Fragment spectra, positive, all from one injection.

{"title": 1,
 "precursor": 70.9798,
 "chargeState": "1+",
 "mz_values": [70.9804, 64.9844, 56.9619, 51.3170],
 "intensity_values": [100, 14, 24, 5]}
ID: Reads as inorganic or metal-containing ion. This scan alone may not settle the call. Eluted at 1238 s.

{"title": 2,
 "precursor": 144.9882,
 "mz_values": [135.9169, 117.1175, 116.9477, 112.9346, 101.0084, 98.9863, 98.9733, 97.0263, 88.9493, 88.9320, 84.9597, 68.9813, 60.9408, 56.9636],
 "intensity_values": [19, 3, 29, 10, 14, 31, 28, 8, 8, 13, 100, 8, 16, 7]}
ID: Reads as inorganic or metal-containing ion. This scan alone may not settle the call. Eluted at 1248 s.

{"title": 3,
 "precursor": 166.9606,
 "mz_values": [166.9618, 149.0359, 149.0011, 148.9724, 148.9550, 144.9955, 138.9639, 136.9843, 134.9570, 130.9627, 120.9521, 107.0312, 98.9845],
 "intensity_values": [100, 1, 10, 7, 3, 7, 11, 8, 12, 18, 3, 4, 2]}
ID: Reads as inorganic or metal-containing ion. Eluted at 1200 s.

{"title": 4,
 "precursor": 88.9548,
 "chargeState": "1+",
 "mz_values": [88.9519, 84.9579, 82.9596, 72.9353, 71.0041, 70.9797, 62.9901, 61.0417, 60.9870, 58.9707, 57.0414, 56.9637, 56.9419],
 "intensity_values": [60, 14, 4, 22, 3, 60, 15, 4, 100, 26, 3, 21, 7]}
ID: Reads as inorganic or metal-containing ion. Eluted at 1267 s.

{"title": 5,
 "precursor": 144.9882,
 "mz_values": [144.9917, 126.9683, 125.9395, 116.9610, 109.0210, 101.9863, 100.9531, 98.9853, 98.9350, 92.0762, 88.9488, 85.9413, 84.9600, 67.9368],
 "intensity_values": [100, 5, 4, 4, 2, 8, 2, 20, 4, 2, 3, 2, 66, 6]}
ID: Reads as inorganic or metal-containing ion. Eluted at 1279 s.

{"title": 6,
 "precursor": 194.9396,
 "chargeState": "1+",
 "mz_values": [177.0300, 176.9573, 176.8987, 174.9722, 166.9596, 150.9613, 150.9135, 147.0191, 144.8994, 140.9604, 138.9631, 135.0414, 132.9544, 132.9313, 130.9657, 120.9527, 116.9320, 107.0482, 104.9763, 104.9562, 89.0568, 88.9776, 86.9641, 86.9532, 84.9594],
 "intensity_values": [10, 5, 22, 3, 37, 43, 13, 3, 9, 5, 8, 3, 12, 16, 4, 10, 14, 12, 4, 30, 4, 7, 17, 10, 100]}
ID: Tentative composition C5HClN2NaOS+. Some main peaks are unassigned, so the spectrum may be mixed. Eluted at 1270 s.

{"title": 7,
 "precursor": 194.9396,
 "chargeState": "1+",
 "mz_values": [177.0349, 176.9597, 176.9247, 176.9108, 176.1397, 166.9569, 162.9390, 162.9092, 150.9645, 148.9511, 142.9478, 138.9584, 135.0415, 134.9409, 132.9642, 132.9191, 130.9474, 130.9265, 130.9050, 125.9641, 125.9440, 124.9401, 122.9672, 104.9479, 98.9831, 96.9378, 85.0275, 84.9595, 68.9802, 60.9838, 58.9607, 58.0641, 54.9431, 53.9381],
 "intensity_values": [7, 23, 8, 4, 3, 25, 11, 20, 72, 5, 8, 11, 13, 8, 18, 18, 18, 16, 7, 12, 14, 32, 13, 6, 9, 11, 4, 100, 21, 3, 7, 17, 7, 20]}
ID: Tentative composition C5HClN2NaOS+. Some main peaks are unassigned, so the spectrum may be mixed. Eluted at 1233 s.

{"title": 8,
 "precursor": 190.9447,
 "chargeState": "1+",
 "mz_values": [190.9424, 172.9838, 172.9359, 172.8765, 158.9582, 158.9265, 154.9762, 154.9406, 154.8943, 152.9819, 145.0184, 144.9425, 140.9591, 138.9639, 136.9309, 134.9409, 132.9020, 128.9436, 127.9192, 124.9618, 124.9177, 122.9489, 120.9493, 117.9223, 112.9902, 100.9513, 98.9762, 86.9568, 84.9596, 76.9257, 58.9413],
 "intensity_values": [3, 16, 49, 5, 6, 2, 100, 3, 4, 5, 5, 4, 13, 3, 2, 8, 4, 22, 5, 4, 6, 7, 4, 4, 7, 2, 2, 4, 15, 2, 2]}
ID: Reads as inorganic or metal-containing ion. Eluted at 1251 s.

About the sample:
Species: Mus musculus
Instrument: 6545 Q-TOF LC/MS
Sample metadata: treatment: LPS ARDS plus IL10 engineered EVs; material: bronchoalveolar lavage fluid; extract: chloroform-methanol-water (1:3:1); health: ARDS model; latitude and longitude as deposited: 40.00 N, 83.02 W
Dataset: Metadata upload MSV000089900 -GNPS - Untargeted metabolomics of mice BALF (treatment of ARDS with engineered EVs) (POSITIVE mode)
